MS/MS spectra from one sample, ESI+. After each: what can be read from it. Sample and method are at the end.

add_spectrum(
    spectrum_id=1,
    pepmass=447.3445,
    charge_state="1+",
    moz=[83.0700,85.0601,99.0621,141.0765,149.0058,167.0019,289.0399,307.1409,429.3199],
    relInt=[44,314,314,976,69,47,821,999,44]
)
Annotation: Ion formula probably C28H47O4+. This scan alone may not settle the call. Some main peaks are unassigned, so the spectrum may be mixed. tR 43.3 min.

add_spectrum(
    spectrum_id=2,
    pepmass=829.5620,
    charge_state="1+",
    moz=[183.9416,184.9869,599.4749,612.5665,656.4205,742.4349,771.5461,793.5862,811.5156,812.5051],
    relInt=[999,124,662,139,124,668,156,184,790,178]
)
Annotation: Ion formula probably C44H82N2O10P+. This scan alone may not settle the call. tR 43.0 min.

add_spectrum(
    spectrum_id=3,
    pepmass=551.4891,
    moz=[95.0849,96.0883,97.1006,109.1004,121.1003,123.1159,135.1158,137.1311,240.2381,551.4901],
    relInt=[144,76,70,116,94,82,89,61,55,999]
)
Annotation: Fragments with one fitting formula: 121.1003 C9H13+, 109.1004 C8H13+, 95.0849 C7H11+. Formula candidates: C37H63N2O+ (score 0.13, explains 56%). tR 42.4 min.

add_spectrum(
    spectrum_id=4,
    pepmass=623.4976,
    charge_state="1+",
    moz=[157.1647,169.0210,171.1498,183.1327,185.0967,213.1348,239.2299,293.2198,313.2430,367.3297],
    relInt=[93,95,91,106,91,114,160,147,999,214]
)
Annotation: Ion formula C41H67O4+; adduct and structure open. This scan alone may not settle the call. Some main peaks are unassigned, so the spectrum may be mixed. tR 42.4 min.

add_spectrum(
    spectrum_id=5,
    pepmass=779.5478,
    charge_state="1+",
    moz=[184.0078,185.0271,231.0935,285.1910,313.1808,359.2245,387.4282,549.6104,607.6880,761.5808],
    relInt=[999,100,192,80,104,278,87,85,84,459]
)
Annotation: Ion formula probably C40H80N2O10P+. tR 42.8 min.

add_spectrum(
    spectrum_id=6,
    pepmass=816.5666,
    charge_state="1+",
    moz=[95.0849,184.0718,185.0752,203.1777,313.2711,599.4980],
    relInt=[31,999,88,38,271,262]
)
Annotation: Probably PS 38:2, C44H82NO10P, as [M+H]+. This scan alone may not settle the call. tR 42.9 min.

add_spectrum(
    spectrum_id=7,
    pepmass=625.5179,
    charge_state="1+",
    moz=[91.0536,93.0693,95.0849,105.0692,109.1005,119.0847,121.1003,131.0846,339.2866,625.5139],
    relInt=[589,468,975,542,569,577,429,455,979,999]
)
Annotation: Fragments with one fitting formula: 119.0847 C9H11+, 95.0849 C7H11+, 91.0536 C7H7+. Commonly read as 91.0536 (benzyl or tropylium), though other structures fit. tR 42.7 min.

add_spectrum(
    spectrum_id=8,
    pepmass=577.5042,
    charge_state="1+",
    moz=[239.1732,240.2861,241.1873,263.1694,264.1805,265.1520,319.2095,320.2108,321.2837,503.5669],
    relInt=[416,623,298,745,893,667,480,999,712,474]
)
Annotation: No annotation. tR 43.5 min.

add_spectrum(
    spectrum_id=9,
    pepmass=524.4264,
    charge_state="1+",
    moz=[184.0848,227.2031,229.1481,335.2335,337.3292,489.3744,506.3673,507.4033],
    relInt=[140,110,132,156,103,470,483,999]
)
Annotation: Ion formula probably C31H58NO5+. Some main peaks are unassigned, so the spectrum may be mixed. tR 42.4 min.

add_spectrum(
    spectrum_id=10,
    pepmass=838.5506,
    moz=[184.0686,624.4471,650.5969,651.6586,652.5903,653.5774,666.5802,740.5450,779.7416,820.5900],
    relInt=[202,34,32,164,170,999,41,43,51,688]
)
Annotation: Ion formula probably C46H81NO10P+. tR 43.0 min.

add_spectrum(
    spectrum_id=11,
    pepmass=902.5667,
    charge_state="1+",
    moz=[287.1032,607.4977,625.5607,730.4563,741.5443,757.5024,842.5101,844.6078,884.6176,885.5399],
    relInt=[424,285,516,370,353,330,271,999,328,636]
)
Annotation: Losses from the precursor: NH3 to 885.5399. Ion formula probably C47H85NO13P+. Another ion of the same compound would help confirm this. tR 42.1 min.

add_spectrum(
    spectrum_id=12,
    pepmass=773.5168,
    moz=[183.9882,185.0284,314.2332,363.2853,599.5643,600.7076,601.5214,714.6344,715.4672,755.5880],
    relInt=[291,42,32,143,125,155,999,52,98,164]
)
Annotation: Ion formula probably C42H76O10P+. What was isolated is the M+2 isotope of that ion. tR 43.2 min.

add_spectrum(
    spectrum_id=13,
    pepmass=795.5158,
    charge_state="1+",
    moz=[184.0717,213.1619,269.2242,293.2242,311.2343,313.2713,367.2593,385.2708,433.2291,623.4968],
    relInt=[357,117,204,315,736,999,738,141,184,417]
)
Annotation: No confident match or formula. tR 42.7 min.

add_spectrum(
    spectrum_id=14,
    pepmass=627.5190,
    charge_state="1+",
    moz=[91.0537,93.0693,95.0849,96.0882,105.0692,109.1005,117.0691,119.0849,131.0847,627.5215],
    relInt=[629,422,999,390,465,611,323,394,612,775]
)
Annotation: Fragments with one fitting formula: 131.0847 C10H11+, 95.0849 C7H11+, 91.0537 C7H7+. Commonly read as 91.0537 (benzyl or tropylium), though other structures fit. tR 42.1 min.

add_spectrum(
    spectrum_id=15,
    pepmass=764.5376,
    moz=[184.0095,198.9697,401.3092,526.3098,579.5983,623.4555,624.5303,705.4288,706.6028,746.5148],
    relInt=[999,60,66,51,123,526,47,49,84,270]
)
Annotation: Assigned ions: 624.5303 C34H75NO6P+, 526.3098 C24H49NO9P+. Ion formula probably C40H79NO10P+. tR 42.8 min.

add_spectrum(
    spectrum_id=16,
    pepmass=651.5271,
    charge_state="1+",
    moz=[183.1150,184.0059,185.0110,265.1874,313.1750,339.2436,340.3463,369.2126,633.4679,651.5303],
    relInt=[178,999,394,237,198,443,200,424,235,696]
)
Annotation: Ion formula C43H71O4+; adduct and structure open. This scan alone may not settle the call. Some main peaks are unassigned, so the spectrum may be mixed. tR 43.1 min.

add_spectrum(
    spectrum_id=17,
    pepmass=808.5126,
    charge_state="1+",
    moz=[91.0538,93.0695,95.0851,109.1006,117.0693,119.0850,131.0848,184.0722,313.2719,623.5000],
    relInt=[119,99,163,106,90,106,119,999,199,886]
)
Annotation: Fragments with one fitting formula: 131.0848 C10H11+, 95.0851 C7H11+, 91.0538 C7H7+. tR 42.0 min.

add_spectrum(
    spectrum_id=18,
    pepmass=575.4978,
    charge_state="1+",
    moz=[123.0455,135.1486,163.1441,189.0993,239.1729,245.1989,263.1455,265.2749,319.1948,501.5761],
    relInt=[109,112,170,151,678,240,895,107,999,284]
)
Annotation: Ion formula C37H67O4+; adduct and structure open. This scan alone may not settle the call. tR 42.2 min.

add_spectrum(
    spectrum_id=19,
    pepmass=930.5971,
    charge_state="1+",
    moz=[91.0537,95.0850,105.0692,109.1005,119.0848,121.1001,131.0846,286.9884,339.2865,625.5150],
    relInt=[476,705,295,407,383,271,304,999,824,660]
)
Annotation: Fragments: 339.2865 C21H39O3+, 95.0850 C7H11+. Tentatively the lipid PI 40:5 (C49H85O13P, [M+NH4]+). tR 42.6 min.

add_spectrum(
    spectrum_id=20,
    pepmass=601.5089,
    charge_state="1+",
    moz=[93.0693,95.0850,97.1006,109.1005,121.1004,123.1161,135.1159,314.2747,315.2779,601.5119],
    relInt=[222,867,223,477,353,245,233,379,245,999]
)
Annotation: Fragments with one fitting formula: 121.1004 C9H13+, 109.1005 C8H13+, 95.0850 C7H11+. tR 43.3 min.

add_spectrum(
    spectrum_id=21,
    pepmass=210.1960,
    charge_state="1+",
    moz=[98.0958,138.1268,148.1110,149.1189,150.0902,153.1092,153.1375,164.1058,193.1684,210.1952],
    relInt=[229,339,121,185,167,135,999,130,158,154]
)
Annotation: Fragments with one fitting formula: 153.1375 C9H17N2+, 138.1268 C9H16N+, 98.0958 C6H12N+. tR 42.7 min.

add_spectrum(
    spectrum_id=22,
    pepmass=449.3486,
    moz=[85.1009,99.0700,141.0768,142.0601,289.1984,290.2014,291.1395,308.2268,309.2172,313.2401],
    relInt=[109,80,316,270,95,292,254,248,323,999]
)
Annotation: Fragments with one fitting formula: 142.0601 C5H8N3O2+, 85.1009 C6H13+. tR 43.6 min.

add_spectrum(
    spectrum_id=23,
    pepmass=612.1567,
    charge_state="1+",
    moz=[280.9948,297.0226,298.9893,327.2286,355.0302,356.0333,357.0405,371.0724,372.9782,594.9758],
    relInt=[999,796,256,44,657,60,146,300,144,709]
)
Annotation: Reads as siloxane background ion. This scan alone may not settle the call. tR 42.9 min.

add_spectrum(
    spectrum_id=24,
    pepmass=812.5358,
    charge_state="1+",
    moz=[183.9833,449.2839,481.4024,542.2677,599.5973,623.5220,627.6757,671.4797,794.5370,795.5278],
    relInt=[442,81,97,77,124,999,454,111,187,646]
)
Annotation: Ion formula probably C44H79NO10P+. This scan alone may not settle the call. tR 42.6 min.

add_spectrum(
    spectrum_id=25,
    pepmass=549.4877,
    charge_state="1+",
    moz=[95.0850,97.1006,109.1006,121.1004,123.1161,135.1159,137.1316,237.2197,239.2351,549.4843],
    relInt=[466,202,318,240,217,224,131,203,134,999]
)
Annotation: Fragments with one fitting formula: 121.1004 C9H13+, 109.1006 C8H13+, 95.0850 C7H11+. tR 42.0 min.

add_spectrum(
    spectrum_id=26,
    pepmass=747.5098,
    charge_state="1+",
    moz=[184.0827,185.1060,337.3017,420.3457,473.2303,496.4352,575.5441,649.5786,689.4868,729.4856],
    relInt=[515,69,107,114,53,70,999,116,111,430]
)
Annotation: Ion formula probably C40H76O10P+. This scan alone may not settle the call. tR 43.4 min.

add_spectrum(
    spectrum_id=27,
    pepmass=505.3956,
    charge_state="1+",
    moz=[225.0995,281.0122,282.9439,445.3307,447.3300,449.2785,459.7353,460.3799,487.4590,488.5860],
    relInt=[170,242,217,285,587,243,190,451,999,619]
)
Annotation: Ion formula probably C30H53N2O4+. This scan alone may not settle the call. Some main peaks are unassigned, so the spectrum may be mixed. tR 42.5 min.

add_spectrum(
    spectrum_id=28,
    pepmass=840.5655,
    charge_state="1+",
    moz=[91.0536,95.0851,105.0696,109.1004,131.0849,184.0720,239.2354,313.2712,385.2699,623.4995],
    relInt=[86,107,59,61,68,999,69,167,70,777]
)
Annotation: Fragment formulas: 313.2712 C19H37O3+, 184.0720 C5H15NO4P+, 95.0851 C7H11+. C46H83NO10P+; most likely C46H82NO10P as [M+H]+. No structure assigned. tR 42.9 min.

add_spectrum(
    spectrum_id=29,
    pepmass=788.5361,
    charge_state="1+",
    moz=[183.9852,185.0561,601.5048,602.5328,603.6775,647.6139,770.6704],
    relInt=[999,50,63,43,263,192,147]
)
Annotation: Fragment formulas: 602.5328 C35H72NO6+, 185.0561 C5H14O5P+. Ion formula probably C42H79NO10P+. tR 42.9 min.

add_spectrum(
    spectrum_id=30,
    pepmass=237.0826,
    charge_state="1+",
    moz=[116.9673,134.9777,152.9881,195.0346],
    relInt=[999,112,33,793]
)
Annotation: Probably not a sample metabolite as such: calcium adduct ion, CaC8H21O3S+. tR 42.7 min.

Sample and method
Organism or sample type: Mus musculus
This injection: material: lung; strain: C57BL/6J; method: LC-MS/MS lipidomics, HSS T3 column, Velos Orbitrap, positive mode
Data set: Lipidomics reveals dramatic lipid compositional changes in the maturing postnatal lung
